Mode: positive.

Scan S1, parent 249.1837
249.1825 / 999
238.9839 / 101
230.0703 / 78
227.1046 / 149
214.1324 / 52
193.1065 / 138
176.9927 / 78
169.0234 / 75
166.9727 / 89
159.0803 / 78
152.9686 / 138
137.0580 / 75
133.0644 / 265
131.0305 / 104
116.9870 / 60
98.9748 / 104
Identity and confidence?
Ion formula probably C16H25O2+. This scan alone may not settle the call. Retention time: 280 s.

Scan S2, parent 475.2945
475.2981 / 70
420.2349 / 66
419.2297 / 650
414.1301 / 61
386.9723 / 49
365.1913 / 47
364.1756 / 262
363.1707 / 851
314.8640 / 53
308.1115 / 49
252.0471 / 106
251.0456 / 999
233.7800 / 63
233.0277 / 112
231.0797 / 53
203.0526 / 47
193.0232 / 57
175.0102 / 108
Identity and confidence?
[M+H]+ of C28H43O4P; best candidate, uncertain: bis(2,4-ditert-butylphenyl) hydrogen phosphate, CC(C)(C)c1ccc(OP(=O)(O)Oc2ccc(C(C)(C)C)cc2C(C)(C)C)c(C(C)(C)C)c1. This scan alone may not settle the call. Confidence 0.52. Retention time: 387 s.
Ranked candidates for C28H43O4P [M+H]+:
- bis(2,4-ditert-butylphenyl) hydrogen phosphate, CC(C)(C)c1ccc(OP(=O)(O)Oc2ccc(C(C)(C)C)cc2C(C)(C)C)c(C(C)(C)C)c1: 52%
- bis(3,5-ditert-butylphenyl) hydrogen phosphate, CC(C)(C)c1cc(OP(=O)(O)Oc2cc(C(C)(C)C)cc(C(C)(C)C)c2)cc(C(C)(C)C)c1: 3%
- not listed: 45%
Peaks:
- 231.0797 = C17H11O+
- 251.0456 = C12H12O4P+
- 363.1707 = C20H28O4P+
- 475.2981 = C28H44O4P+ (precursor)

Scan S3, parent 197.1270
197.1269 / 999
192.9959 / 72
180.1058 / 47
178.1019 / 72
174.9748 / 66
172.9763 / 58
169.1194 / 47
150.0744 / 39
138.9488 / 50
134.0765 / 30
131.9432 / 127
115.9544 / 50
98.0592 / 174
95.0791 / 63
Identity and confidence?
Ion formula probably C10H17N2O2+. This scan alone may not settle the call. Retention time: 375 s.

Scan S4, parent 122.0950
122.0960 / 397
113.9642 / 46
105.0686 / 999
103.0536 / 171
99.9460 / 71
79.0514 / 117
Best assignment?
Losses from the precursor: NH3 to 105.0686. Retention time: 364 s.

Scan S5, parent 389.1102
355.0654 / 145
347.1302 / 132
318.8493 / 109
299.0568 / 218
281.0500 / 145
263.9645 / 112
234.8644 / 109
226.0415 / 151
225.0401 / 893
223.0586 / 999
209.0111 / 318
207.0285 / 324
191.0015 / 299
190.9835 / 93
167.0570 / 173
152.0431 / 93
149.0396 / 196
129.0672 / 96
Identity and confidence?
Ion formula probably C20H16F3N2O3+. This scan alone may not settle the call. Confidence 0.85. Retention time: 306 s.
Peaks:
- 167.0570 = C8H9NO3+•
- 207.0285 = C11H4F3N+•
- 223.0586 = C9H10F3O3+
- 281.0500 = C16H7F2N2O+
- 355.0654 = C19H10F3N2O2+

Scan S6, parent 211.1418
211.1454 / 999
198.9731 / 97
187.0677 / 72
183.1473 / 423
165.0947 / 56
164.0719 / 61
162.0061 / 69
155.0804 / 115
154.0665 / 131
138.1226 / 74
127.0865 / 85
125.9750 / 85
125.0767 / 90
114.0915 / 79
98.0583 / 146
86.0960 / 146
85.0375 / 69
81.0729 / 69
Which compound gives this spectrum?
Losses from the precursor: CO to 183.1473. By mass alone: 86.0960 C5H12N+. Commonly read as 86.0960 (leucine or isoleucine immonium), though other structures fit. Retention time: 296 s.

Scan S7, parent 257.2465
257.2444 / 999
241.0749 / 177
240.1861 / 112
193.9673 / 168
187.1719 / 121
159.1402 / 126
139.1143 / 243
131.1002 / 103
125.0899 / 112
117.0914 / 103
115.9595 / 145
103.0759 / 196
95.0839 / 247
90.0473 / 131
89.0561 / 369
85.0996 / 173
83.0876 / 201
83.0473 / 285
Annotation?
By mass alone: 117.0914 C6H13O2+, 103.0759 C5H11O2+. Retention time: 402 s.

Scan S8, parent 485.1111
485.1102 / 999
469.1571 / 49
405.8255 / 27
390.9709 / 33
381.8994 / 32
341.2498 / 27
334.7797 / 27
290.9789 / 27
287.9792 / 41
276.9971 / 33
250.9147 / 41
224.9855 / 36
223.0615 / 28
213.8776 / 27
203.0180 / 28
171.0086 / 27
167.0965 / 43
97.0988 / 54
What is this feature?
Ion formula probably C23H21F3N2NaO3S+. This ion alone may not settle the call. Retention time: 356 s.

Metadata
Source given for the study: Homo sapiens
Acquired on: maXis
Medium: reinforced clostridial medium
Material: culture supernatant
Strain: Veillonella montpellierensis DNF00314
Method: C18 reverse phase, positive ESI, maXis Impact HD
Setting: anaerobic
Extract: SPE, 100% methanol elution
Title: HMP cultures full set
